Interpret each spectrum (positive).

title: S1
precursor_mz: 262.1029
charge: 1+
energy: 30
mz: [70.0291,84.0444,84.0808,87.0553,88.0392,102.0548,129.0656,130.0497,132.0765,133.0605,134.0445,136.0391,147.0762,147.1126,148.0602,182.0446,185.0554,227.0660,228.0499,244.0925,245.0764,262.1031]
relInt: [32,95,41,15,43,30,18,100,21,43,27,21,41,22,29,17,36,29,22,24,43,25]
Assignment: Mass differences fit NH3 to 245.0764, H2O to 244.0925, H2O + NH3 to 227.0660, C5H7NO3 to 133.0605. [M+H]+ of C9H15N3O6; a weak lead is NC(=O)CCC(NC(=O)CC(N)C(=O)O)C(=O)O or something close to it. RT 49 s.
Ranked candidates for C9H15N3O6 [M+H]+: NC(=O)CCC(NC(=O)CC(N)C(=O)O)C(=O)O, p=27% | aspartylglutamine, NC(=O)CCC(NC(=O)C(N)CC(=O)O)C(=O)O, p=12% | gamma-Glutamylasparagine, NC(=O)CC(NC(=O)CCC(N)C(=O)O)C(=O)O, p=6% | none of these, p=55%

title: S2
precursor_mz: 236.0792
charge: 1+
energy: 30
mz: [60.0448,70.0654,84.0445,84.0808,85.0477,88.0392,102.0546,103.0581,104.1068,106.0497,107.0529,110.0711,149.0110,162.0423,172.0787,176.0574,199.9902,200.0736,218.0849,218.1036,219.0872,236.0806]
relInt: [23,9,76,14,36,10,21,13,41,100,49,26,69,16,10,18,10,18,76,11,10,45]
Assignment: Mass differences fit C2H4O2 to 176.0574. The ion is C9H15KN3O2+. This ion alone may not settle the call. RT 46 s.

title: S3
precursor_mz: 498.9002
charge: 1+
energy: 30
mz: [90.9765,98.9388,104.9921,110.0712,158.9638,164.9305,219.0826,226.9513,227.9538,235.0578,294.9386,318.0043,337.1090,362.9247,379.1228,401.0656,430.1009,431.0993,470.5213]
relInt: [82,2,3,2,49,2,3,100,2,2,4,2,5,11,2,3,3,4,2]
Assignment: Probably not a sample metabolite as such: salt cluster ion, C7H3O10F6Na6+. RT 45 s.

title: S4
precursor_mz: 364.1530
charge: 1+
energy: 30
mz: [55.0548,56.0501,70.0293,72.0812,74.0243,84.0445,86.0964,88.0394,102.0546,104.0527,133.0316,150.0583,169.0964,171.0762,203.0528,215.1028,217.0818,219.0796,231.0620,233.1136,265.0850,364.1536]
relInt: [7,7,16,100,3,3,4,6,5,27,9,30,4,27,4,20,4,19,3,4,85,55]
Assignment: [M+H]+ of C14H25N3O6S; a weak lead is Val-Asp-Met, CSCCC(NC(=O)C(CC(=O)O)NC(=O)C(N)C(C)C)C(=O)O or something close to it. Class: Carboxylic acids and derivatives. RT 62 s.
Ranked candidates for C14H25N3O6S [M+H]+: Val-Asp-Met, CSCCC(NC(=O)C(CC(=O)O)NC(=O)C(N)C(C)C)C(=O)O, p=28% | CSCCC(NC(=O)CC(NC(=O)C(N)C(C)C)C(=O)O)C(=O)O (in silico), p=14% | none of these, p=58%

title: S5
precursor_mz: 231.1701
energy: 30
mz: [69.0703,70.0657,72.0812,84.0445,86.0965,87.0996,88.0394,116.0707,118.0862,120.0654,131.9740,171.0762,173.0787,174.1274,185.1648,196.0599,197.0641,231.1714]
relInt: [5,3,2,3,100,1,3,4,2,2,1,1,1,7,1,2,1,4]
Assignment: [M+H]+ of C11H22N2O3; a weak lead is H-Ile-Val-OH, CCC(C)C(N)C(=O)NC(C(=O)O)C(C)C or something close to it. Class: Carboxylic acids and derivatives. The spectrum may be mixed. RT 62 s.
Ranked candidates for C11H22N2O3 [M+H]+: H-Ile-Val-OH, CCC(C)C(N)C(=O)NC(C(=O)O)C(C)C, p=26% | Leucylvaline, CC(C)CC(N)C(=O)NC(C(=O)O)C(C)C, p=6% | none of these, p=68%

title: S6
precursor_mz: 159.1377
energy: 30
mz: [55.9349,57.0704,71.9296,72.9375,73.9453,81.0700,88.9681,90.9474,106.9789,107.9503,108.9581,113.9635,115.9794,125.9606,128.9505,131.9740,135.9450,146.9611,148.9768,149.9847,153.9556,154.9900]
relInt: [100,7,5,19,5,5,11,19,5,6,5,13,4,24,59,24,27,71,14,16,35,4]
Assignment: The ion is C9H19O2+. Possibly formed in the source. Some main peaks are unassigned, so the spectrum may be mixed. The spectrum may be mixed. RT 26 s.

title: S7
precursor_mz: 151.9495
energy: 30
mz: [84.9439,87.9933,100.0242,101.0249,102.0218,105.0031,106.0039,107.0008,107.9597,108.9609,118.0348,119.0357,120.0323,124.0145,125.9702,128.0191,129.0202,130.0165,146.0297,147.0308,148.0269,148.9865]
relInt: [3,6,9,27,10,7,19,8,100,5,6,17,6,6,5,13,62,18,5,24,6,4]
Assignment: Likely inorganic or metal-containing ion. This scan alone may not settle the call. RT 39 s.

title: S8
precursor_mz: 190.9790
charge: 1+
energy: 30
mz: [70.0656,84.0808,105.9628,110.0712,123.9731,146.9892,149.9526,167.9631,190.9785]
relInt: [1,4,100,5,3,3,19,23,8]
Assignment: Likely inorganic or metal-containing ion. RT 40 s.

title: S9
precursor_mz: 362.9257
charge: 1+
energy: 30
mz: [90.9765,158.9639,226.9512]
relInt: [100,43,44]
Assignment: Likely inorganic or metal-containing ion. RT 44 s.

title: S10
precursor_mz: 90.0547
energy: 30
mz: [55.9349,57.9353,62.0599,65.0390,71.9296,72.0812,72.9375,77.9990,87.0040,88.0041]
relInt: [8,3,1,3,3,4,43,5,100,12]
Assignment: The ion is C3H8NO2+. Some main peaks are unassigned, so the spectrum may be mixed. RT 11 s.

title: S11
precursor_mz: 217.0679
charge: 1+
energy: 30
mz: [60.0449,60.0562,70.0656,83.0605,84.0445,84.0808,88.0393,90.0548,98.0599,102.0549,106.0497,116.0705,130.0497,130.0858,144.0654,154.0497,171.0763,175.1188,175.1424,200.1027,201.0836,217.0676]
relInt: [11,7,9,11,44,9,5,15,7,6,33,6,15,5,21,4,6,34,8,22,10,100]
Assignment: Low-mass fragments fit 144.0654 C6H10NO3+, 106.0497 C3H8NO3+, 84.0445 C4H6NO+. Commonly read as 84.0445 (glutamate or glutamine fragment), though other structures fit. RT 48 s.

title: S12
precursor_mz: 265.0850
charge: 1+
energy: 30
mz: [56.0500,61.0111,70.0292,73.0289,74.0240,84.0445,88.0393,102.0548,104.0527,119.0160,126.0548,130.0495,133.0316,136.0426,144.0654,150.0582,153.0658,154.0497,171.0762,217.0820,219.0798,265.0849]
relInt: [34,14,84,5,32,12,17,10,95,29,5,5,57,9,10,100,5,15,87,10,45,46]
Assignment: Mass differences fit CH2O2 to 219.0798. [M+H]+ of C9H16N2O5S; a weak lead is CSCCC(NC(=O)CC(N)C(=O)O)C(=O)O or something close to it. RT 54 s.
Ranked candidates for C9H16N2O5S [M+H]+: CSCCC(NC(=O)CC(N)C(=O)O)C(=O)O, p=46% | none of these, p=54%

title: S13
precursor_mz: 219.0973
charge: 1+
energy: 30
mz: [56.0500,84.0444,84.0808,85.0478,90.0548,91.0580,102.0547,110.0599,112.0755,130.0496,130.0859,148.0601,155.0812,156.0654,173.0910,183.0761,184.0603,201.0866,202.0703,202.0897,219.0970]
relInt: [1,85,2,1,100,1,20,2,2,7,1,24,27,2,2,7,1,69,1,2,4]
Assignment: Mass differences fit H2O to 201.0866, CH2O2 + H2O to 155.0812, C5H7NO3 to 90.0548. [M+H]+ of C8H14N2O5; a weak lead is r-glutamyl alanine, CC(NC(=O)C(N)CCC(=O)O)C(=O)O or something close to it. Class: Carboxylic acids and derivatives. RT 49 s.
Ranked candidates for C8H14N2O5 [M+H]+: r-glutamyl alanine, CC(NC(=O)C(N)CCC(=O)O)C(=O)O, p=68% | Alanine glutamate, CC(N)C(=O)NC(CCC(=O)O)C(=O)O, p=4% | none of these, p=28%

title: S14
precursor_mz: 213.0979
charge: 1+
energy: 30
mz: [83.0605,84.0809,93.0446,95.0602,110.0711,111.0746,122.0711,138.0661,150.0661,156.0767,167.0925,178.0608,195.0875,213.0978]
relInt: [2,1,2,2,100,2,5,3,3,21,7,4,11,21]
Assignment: Mass differences fit H2O to 195.0875. [M+H]+ of C8H12N4O3; probably Gly-his, NCC(=O)NC(Cc1cnc[nH]1)C(=O)O or a near isomer. Class: Carboxylic acids and derivatives. RT 42 s.
Ranked candidates for C8H12N4O3 [M+H]+: Gly-his, NCC(=O)NC(Cc1cnc[nH]1)C(=O)O, p=76% | none of these, p=24%

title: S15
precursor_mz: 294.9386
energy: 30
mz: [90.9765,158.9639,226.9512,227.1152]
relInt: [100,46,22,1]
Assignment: Likely inorganic or metal-containing ion. RT 45 s.

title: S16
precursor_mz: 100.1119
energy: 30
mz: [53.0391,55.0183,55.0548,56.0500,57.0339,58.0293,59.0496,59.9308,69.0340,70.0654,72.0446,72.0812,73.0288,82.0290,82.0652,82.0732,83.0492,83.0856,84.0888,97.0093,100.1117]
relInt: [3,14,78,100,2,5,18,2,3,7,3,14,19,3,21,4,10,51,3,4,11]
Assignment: Mass differences fit NH3 to 83.0856, C2H7N to 55.0548. [M+H]+ of C6H13N; best candidate, uncertain: Cyclohexylamine, NC1CCCCC1. Class: Organonitrogen compounds. This scan alone may not settle the call. The spectrum may be mixed. RT 61 s.
Ranked candidates for C6H13N [M+H]+: Cyclohexylamine, NC1CCCCC1, p=57% | none of these, p=43%

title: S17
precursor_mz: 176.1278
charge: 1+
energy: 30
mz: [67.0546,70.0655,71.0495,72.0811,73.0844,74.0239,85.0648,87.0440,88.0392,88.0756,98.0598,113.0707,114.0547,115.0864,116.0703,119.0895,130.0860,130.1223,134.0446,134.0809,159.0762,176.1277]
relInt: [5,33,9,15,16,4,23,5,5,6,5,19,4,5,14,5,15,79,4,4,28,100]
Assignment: Mass differences fit CH2O2 to 130.1223, C2H6O to 130.0860, C3H9NO2 to 85.0648. [M+H]+ of C8H17NO3; best candidate, uncertain: 2-(1-hydroxypropan-2-ylamino)-3-methylbutanoic acid, CC(CO)NC(C(=O)O)C(C)C. RT 51 s.
Ranked candidates for C8H17NO3 [M+H]+: 2-(1-hydroxypropan-2-ylamino)-3-methylbutanoic acid, CC(CO)NC(C(=O)O)C(C)C, p=55% | 2-(1-hydroxypropan-2-ylamino)pentanoic acid, CCCC(NC(C)CO)C(=O)O, p=7% | 2-(2-hydroxyethylamino)-4-methylpentanoic acid, CC(C)CC(NCCO)C(=O)O, p=6% | none of these, p=32%

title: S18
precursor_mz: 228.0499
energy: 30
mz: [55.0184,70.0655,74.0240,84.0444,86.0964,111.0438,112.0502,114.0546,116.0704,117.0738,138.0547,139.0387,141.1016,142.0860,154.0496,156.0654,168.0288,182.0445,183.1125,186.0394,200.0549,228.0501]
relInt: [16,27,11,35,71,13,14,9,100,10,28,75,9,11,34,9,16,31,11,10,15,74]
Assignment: Mass differences fit CO to 200.0549, CH2O2 to 182.0445, C2H4O2 to 168.0288, C2H2O3 to 154.0496. The ion is C9H10NO6+. RT 59 s.

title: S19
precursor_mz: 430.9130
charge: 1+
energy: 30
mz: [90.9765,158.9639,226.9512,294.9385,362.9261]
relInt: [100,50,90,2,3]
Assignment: Likely inorganic or metal-containing ion. RT 45 s.

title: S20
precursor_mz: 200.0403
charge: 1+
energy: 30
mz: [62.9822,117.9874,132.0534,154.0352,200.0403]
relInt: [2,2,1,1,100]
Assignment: Likely inorganic or metal-containing ion. RT 44 s.

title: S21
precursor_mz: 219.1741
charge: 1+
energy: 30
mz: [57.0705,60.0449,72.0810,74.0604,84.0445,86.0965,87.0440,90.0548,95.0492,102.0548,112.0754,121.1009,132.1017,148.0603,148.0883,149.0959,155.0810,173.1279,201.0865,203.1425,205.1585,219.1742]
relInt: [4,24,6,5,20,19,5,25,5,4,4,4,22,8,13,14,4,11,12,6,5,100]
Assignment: Low-mass fragments fit 149.0959 C10H13O+, 95.0492 C6H7O+, 57.0705 C4H9+. The spectrum may be mixed. RT 72 s.

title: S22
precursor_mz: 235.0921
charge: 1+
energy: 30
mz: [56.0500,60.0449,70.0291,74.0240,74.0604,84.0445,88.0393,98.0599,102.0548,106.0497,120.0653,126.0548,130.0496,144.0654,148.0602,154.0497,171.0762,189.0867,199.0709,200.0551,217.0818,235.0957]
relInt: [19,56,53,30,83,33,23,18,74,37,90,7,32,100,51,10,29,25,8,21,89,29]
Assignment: Mass differences fit H2O to 217.0818, CH2O2 to 189.0867, CH2O2 + H2O to 171.0762, C5H7NO3 to 106.0497. [M+H]+ of C8H14N2O6; a weak lead is beta-aspartyl-threonine, CC(O)C(NC(=O)CC(N)C(=O)O)C(=O)O or something close to it. RT 49 s.
Ranked candidates for C8H14N2O6 [M+H]+: beta-aspartyl-threonine, CC(O)C(NC(=O)CC(N)C(=O)O)C(=O)O, p=38% | aspartylthreonine, CC(O)C(NC(=O)C(N)CC(=O)O)C(=O)O, p=9% | none of these, p=53%

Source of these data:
Instrument: Thermo Scientific Q Exactive Plus
MassIVE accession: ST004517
